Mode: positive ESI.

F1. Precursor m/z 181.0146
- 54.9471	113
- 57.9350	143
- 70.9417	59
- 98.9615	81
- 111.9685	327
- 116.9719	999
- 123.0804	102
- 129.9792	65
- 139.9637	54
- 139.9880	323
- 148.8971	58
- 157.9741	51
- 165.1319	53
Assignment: Reads as inorganic or metal-containing ion. Confidence 0.80. tR 8.1 min.

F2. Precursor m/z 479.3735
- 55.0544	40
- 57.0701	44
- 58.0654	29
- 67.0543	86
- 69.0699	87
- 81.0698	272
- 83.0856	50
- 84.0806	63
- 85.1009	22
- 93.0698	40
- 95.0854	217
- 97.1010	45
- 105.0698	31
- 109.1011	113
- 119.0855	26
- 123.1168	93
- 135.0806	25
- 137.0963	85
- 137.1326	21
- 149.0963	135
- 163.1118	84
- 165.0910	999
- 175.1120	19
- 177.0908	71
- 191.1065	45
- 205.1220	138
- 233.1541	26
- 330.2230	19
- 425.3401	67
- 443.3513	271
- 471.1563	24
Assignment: [M+H]+ of C29H50O5; a weak lead is Cc1c(C)c2c(c(C)c1O)CCC(C)(CCCC(C)CCCC(C)(O)CCC(O)C(C)(C)O)O2 or something close to it. Likely class: Prenol lipids. Confidence 0.51. tR 8.1 min.
Structure candidates for C29H50O5 [M+H]+, most likely first: Cc1c(C)c2c(c(C)c1O)CCC(C)(CCCC(C)CCCC(C)(O)CCC(O)C(C)(C)O)O2: 0.12; CCC(O)C(O)CCC(C)(O)CCCC(C)CCCC1(C)CCc2c(C)c(O)c(C)c(C)c2O1: 0.06; Cc1c(C)c2c(c(C)c1O)CCC(C)(CCCC(CO)CCCC(CO)CCCC(C)CO)O2: 0.04; other: 0.78
Assigned peaks: m/z 55.0544 C4H7+; m/z 57.0701 C4H9+; m/z 67.0543 C5H7+; m/z 69.0699 C5H9+; m/z 81.0698 C6H9+; m/z 83.0856 C6H11+; m/z 93.0698 C7H9+; m/z 95.0854 C7H11+; m/z 97.1010 C7H13+; m/z 109.1011 C8H13+; m/z 123.1168 C9H15+; m/z 137.0963 C9H13O+; m/z 149.0963 C10H13O+; m/z 163.1118 C11H15O+; m/z 165.0910 C10H13O2+; m/z 177.0908 C11H13O2+; m/z 191.1065 C12H15O2+; m/z 205.1220 C13H17O2+; m/z 425.3401 C29H45O2+ loss of 3 H2O; m/z 443.3513 C29H47O3+ loss of 2 H2O

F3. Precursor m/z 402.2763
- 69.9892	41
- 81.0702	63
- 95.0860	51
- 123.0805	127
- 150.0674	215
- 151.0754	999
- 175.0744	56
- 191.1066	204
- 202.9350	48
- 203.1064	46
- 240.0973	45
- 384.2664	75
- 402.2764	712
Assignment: Ranked ion formulas (unconfirmed): C23H36N3O3+, score 0.59; C21H41NO4P+, score 0.39. If right, neutral C23H35N3O3, [M+H]+. If C23H36N3O3+: fragments: 384.2664 C23H34N3O2+, 203.1064 C13H15O2+, 191.1066 C12H15O2+, 151.0754 C9H11O2+, 123.0805 C8H11O+, 95.0860 C7H11+, 81.0702 C6H9+. tR 8.1 min.

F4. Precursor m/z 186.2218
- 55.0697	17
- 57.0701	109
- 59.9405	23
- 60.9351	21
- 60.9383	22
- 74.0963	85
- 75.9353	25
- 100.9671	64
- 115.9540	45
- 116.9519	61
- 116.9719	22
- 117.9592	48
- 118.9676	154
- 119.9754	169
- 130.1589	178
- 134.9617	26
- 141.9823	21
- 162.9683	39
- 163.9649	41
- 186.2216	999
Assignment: Composition C12H28N+; not identified further. tR 8.1 min.

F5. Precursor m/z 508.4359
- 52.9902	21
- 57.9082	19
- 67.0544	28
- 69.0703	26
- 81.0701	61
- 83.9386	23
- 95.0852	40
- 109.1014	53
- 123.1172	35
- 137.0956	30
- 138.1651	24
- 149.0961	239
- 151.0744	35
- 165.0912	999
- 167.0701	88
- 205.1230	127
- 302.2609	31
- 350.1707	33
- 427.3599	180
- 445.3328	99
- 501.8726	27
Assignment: Likely formula C31H54O4 ([M+NH4]+, ion C31H58NO4+). Likely class: Prenol lipids. Confidence 0.87. tR 8.1 min.
Assigned peaks: m/z 81.0701 C6H9+; m/z 95.0852 C7H11+; m/z 109.1014 C8H13+; m/z 149.0961 C10H13O+; m/z 165.0912 C10H13O2+; m/z 167.0701 C9H11O3+; m/z 205.1230 C13H17O2+; m/z 427.3599 C29H47O2+ loss of C2H11NO2

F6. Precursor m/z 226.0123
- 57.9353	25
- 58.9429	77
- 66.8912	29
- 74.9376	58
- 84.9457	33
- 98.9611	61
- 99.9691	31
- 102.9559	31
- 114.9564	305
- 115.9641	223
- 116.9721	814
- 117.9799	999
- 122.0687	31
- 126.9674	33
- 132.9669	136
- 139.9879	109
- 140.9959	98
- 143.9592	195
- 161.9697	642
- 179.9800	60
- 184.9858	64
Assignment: Reads as inorganic or metal-containing ion. Confidence 0.80. tR 8.1 min.

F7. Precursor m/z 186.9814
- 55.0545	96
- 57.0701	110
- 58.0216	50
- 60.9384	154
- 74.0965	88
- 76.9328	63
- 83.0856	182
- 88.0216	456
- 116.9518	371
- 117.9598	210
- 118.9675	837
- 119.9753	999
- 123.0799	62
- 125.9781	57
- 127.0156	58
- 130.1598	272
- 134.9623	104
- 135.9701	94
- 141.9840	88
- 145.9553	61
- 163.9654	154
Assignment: Reads as inorganic or metal-containing ion. Confidence 0.80. tR 8.1 min.

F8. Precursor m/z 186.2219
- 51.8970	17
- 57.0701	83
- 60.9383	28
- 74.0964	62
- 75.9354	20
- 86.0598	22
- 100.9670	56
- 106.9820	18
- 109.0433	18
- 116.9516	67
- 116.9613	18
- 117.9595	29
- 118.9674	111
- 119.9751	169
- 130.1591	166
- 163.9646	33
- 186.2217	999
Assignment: Composition C12H28N+; not identified further. tR 8.2 min.

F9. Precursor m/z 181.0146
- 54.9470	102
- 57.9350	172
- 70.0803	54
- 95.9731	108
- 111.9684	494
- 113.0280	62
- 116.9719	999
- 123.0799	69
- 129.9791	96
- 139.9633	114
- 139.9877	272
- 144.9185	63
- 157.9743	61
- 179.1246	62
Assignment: Reads as inorganic or metal-containing ion. Confidence 0.80. tR 8.2 min.

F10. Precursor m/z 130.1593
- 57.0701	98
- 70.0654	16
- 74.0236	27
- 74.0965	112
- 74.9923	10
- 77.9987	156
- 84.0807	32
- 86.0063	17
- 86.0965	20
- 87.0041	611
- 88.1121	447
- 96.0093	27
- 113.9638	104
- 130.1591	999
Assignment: Composition C8H20N+; not identified further. Possibly formed in the source. tR 8.2 min.

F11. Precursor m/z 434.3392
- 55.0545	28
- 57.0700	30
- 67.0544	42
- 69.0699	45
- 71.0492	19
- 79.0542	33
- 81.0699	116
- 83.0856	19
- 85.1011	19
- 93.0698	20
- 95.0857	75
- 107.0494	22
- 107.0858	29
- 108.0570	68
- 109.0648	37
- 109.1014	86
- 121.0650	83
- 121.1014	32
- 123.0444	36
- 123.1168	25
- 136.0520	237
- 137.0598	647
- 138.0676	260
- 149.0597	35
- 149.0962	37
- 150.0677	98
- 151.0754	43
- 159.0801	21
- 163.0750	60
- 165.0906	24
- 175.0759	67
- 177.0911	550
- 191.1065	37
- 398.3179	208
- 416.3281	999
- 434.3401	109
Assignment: Ranked ion formulas (unconfirmed): C25H44N3O3+, score 0.85. If right, neutral C25H43N3O3, [M+H]+. If C25H44N3O3+: fragment formulas: 416.3281 C25H42N3O2+, 398.3179 C25H40N3O+, 177.0911 C11H13O2+, 175.0759 C11H11O2+, 163.0750 C10H11O2+, 151.0754 C9H11O2+, 137.0598 C8H9O2+, 121.0650 C8H9O+, 109.1014 C8H13+, 95.0857 C7H11+, 81.0699 C6H9+, 69.0699 C5H9+, 67.0544 C5H7+. Mass differences fit H2O to 416.3281, 2 H2O to 398.3179. tR 8.2 min.

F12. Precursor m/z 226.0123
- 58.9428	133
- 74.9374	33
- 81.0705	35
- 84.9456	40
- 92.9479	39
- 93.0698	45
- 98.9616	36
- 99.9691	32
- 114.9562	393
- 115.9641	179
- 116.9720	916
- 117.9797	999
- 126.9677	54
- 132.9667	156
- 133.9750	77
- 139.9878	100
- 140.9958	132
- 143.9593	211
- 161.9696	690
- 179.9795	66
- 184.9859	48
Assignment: Reads as inorganic or metal-containing ion. Confidence 0.80. tR 8.2 min.

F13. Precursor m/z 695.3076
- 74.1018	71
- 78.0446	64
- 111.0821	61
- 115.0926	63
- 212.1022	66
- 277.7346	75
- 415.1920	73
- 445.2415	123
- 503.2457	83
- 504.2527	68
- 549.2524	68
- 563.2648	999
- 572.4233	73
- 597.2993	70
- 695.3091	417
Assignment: Best ion formula, uncertain: C39H43N4O8+. This scan alone may not settle the call. Confidence 0.70. tR 8.2 min.
Structure candidates for C39H42N4O8 [M+H]+, most likely first: C=Cc1c(C)c2cc3[nH]c(cc4nc(cc5nc(cc1[nH]2)C(C)=C5CCC(=O)OC1OC(CO)C(O)C1O)C(CCC(=O)O)=C4C)c(C)c3C=C: 0.20; other: 0.80
Assigned peaks: m/z 212.1022 C9H14N3O3+; m/z 597.2993 C36H41N2O6+ loss of C3H2N2O2; m/z 695.3091 C39H43N4O8+ precursor

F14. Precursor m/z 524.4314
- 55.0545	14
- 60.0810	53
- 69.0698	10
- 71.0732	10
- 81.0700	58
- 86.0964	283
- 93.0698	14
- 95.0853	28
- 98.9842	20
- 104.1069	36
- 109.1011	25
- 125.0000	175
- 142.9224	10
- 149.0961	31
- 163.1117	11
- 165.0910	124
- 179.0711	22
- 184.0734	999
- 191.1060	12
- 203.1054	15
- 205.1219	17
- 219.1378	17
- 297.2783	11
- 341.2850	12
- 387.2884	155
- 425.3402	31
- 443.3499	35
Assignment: Low-mass fragments fit 86.0964 C5H12N+, 81.0700 C6H9+, 60.0810 C3H10N+. tR 8.2 min.

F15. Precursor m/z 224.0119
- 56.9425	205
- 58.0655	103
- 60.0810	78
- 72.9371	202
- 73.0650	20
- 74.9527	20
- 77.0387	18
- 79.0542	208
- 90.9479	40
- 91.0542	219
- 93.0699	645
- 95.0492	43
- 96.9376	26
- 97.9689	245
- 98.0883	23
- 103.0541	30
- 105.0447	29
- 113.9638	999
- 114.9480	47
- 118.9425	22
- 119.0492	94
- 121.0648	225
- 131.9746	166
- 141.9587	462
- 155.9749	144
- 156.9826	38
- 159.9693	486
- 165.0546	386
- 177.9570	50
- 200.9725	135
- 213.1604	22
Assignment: Reads as inorganic or metal-containing ion. Confidence 0.80. tR 8.2 min.

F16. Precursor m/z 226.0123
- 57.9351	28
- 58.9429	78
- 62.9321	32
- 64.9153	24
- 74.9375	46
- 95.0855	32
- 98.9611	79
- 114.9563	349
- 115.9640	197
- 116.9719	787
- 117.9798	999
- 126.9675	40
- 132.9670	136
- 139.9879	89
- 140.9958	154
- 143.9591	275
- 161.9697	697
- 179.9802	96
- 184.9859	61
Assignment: Reads as inorganic or metal-containing ion. Confidence 0.80. tR 8.3 min.

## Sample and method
Source: Mus musculus
Acquired on: Q Exactive
Title: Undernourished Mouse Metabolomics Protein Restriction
